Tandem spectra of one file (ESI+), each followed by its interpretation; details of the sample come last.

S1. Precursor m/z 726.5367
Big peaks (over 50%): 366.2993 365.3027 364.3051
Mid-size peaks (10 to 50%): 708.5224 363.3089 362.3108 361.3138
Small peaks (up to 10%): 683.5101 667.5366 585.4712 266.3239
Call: Best ion formula, uncertain: C41H75NO7P+. What was isolated is the M+2 isotope of that ion. Retention 20.3 min.

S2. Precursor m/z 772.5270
Big peaks (over 50%): 184.0742
Mid-size peaks (10 to 50%): 729.4861 [C41H71NaO7P+ (loss of C2H5N)] 631.5089 [C41H68NaO3+] 164.0091 [C2H8NNaO4P+] 120.9666
Small peaks (up to 10%): 772.5226 [C43H76NNaO7P+ (precursor)] 649.5195 609.5267 489.2396 [C25H39NaO6P+] 463.2242 417.2399 386.2444 279.2695 [C19H35O+] 185.0777 145.9985 [C2H6NNaO3P+] 121.1017 95.0859
Call: Best ion formula, uncertain: C43H76NNaO7P+. Class: Glycerophospholipids. Retention 20.5 min.

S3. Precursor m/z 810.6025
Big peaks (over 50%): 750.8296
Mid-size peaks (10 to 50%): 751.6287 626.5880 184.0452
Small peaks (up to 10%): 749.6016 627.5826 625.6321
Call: Composition C46H85NO8P+; not identified further. A better scan would help confirm this. Much of the strong signal is not assigned to this ion. Retention 20.8 min.

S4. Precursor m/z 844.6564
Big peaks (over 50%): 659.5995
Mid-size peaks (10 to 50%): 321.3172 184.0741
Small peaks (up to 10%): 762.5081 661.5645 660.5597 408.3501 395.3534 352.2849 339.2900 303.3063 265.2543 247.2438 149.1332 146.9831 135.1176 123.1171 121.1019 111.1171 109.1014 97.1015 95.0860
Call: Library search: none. Formula: undetermined. Small ions: 109.1014 C8H13+, 97.1015 C7H13+, 95.0860 C7H11+. Retention 20.9 min.

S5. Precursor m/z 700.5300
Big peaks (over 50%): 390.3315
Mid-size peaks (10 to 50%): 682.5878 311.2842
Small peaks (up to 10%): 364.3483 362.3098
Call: Composition C39H75NO7P+; not identified further. Class: Glycerophospholipids. A better scan would help confirm this. Retention 20.4 min.

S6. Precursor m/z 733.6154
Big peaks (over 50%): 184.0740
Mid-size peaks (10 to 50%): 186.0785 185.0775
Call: Best ion formula, uncertain: C41H84N2O6P+. Class: Sphingolipids. What was isolated is the M+2 isotope of that ion. Retention 20.5 min.

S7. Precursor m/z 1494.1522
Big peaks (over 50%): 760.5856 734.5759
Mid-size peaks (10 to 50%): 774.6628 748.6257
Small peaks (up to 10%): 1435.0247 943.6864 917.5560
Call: Best ion formula, uncertain: C80H164N2NaO16P2+. Another ion of the same compound would help confirm this. Much of the strong signal is not assigned to this ion. Retention 20.5 min.

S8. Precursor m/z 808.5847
Big peaks (over 50%): 625.5200 146.9825 [C2H5NaO4P+]
Mid-size peaks (10 to 50%): 808.5864 [C44H84NNaO8P+ (precursor)] 749.5127 [C41H75NaO8P+ (loss of C3H9N)] 603.5378 [C39H71O4+]
Small peaks (up to 10%): 467.2556 [C23H41NaO6P+] 265.2540 [C18H33O+] 184.0743
Call: Composition C44H84NNaO8P+; not identified further. Class: Glycerophospholipids. Retention 20.8 min.

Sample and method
Sample origin: Homo sapiens
MS platform: LTQ Orbitrap Velos
Time: 48 h
Strain: HEK293T
Material: cells
Treatment: GFP plasmid
Project: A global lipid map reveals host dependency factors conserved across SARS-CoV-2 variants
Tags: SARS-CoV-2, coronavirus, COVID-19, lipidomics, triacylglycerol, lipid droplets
